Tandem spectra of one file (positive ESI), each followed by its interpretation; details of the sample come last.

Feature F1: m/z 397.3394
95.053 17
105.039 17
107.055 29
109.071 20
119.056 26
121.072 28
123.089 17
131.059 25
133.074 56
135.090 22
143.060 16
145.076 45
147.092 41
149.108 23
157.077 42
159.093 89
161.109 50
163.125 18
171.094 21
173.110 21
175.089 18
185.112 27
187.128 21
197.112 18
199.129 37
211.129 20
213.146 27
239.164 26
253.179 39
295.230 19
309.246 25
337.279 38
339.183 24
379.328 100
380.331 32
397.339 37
Mass differences fit H2O to 379.328. By mass alone: 157.077 C10H9N2+, 145.076 C9H9N2+, 143.060 C9H7N2+. No confident formula. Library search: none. RT 5.5 min.

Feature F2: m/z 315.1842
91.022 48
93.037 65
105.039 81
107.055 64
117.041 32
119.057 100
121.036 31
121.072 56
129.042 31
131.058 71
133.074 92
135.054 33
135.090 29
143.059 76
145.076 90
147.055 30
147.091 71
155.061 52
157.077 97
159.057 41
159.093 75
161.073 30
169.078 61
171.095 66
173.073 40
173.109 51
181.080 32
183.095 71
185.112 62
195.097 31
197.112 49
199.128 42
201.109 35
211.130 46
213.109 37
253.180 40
By mass alone: 157.077 C10H9N2+, 145.076 C9H9N2+. No confident formula. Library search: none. RT 5.5 min.

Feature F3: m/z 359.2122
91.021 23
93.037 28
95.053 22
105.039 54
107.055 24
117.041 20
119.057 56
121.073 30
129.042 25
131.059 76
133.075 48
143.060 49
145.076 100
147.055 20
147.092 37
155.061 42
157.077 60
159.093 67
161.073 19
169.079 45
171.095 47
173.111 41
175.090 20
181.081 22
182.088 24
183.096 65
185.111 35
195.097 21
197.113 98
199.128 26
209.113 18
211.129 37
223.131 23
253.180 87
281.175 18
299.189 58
By mass alone: 145.076 C9H9N2+, 143.060 C9H7N2+. No confident formula. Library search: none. RT 5.5 min.

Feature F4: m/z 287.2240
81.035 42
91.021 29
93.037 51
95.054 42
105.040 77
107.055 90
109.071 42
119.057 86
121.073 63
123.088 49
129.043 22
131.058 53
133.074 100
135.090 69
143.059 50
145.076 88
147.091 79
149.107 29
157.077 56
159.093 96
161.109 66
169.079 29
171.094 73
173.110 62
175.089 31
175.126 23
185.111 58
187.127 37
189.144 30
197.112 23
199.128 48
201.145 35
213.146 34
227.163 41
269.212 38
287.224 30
Mass differences fit H2O to 269.212. By mass alone: 149.107 C9H13N2+, 145.076 C9H9N2+. No confident formula. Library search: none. RT 5.5 min.

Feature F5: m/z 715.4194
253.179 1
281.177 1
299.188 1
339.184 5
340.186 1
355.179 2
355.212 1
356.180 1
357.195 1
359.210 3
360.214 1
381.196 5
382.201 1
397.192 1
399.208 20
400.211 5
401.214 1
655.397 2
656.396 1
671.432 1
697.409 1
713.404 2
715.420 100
No confident formula. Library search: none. RT 5.5 min.

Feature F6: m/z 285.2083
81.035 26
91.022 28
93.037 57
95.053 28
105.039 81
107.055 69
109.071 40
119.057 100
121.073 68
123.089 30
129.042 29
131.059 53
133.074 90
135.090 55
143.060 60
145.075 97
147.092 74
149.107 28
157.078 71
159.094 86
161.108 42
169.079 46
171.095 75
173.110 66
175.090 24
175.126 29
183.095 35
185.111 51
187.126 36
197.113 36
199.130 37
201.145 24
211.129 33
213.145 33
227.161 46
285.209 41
By mass alone: 149.107 C9H13N2+, 145.075 C9H9N2+, 143.060 C9H7N2+. No confident formula. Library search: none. RT 5.6 min.

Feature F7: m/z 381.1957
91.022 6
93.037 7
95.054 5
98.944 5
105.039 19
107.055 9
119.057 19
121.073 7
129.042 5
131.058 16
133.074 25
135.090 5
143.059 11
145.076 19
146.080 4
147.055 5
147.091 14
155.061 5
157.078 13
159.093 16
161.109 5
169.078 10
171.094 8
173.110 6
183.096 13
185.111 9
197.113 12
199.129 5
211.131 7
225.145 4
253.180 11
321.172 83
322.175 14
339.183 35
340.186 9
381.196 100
By mass alone: 155.061 C10H7N2+, 145.076 C9H9N2+. No confident formula. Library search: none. RT 5.7 min.

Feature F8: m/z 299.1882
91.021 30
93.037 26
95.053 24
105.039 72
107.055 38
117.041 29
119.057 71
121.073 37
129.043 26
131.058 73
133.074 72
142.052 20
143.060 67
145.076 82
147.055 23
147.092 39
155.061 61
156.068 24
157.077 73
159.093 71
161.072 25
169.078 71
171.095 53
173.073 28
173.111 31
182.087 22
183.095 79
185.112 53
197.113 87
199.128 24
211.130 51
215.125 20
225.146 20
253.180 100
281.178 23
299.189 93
Mass differences fit H2O to 281.178. By mass alone: 145.076 C9H9N2+. No confident formula. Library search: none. RT 5.8 min.

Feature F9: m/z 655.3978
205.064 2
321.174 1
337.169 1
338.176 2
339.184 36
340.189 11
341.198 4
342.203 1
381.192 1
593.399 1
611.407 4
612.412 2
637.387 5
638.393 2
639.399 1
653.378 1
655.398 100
Likely formula C40H56O6 ([M+Na]+, ion C40H56NaO6+). RT 5.8 min.

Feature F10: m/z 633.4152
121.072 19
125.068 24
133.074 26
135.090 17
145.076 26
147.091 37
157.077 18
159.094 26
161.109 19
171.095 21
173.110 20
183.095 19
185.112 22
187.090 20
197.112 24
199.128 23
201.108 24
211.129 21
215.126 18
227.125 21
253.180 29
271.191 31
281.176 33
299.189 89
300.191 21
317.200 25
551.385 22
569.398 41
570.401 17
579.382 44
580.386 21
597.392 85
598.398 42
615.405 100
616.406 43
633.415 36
Composition C40H57O6+; not identified further. This ion alone may not settle the call. Much of the strong signal is not assigned to this ion. RT 5.8 min.

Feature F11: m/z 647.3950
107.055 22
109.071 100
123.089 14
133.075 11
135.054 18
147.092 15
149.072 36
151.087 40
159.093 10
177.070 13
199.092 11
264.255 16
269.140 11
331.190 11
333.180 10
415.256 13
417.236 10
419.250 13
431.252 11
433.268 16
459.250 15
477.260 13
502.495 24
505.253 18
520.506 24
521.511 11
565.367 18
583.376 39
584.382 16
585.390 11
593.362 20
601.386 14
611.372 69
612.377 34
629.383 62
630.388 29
Mass differences fit H2O to 629.383, 2 H2O to 611.372, 3 H2O to 593.362, CH2O2 + H2O to 583.376. No confident formula. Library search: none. RT 5.9 min.

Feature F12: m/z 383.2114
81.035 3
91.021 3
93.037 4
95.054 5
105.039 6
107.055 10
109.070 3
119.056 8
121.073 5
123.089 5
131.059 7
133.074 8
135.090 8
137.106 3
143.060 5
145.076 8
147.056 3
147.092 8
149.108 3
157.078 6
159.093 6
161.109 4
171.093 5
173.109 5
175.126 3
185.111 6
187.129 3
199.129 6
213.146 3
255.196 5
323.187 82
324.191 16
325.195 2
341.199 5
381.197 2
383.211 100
By mass alone: 145.076 C9H9N2+, 143.060 C9H7N2+. No confident formula. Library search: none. RT 6.0 min.

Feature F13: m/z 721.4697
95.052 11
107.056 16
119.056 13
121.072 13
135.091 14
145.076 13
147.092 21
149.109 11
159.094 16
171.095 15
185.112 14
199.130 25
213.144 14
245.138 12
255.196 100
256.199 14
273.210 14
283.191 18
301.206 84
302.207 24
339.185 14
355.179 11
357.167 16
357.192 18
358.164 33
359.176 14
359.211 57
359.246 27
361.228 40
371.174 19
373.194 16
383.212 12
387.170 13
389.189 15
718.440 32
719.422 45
By mass alone: 145.076 C9H9N2+. No confident formula. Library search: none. RT 6.0 min.

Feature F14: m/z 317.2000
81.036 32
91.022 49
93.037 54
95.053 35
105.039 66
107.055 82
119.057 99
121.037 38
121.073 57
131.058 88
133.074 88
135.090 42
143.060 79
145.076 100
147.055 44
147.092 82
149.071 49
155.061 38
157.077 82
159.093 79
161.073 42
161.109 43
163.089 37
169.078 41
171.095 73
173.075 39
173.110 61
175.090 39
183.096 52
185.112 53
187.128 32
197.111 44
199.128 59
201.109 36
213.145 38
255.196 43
By mass alone: 145.076 C9H9N2+. No confident formula. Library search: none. RT 6.1 min.

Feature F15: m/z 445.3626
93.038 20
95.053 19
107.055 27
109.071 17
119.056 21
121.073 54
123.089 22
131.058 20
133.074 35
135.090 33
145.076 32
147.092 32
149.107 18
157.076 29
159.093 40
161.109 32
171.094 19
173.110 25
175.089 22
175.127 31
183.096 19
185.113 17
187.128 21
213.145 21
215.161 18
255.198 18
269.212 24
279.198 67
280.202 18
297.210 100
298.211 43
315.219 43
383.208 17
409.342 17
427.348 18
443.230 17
By mass alone: 157.076 C10H9N2+, 149.107 C9H13N2+, 145.076 C9H9N2+. No confident formula. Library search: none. RT 6.1 min.

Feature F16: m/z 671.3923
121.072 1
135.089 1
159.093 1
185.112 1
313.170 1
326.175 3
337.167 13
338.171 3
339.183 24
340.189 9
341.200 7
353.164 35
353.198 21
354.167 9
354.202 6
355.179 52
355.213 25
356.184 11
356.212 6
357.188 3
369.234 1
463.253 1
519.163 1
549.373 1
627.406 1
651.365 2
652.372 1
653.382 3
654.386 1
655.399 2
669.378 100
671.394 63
Best ion formula, uncertain: C40H56NaO7+. This ion alone may not settle the call. RT 6.1 min.

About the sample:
Source: Sarcophyton glaucum
Instrument: maXis
Study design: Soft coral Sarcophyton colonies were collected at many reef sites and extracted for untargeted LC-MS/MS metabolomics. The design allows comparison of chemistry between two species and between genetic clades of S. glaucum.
Method: C18 reverse phase, ESI positive, maXis
Genotype: clade F
Latitude and longitude as deposited: 7.27 N, 134.53 E
Material: soft coral tissue, dried
Extract: dichloromethane-methanol (1:1)
Project: Sarcophyton coral samples from Palau
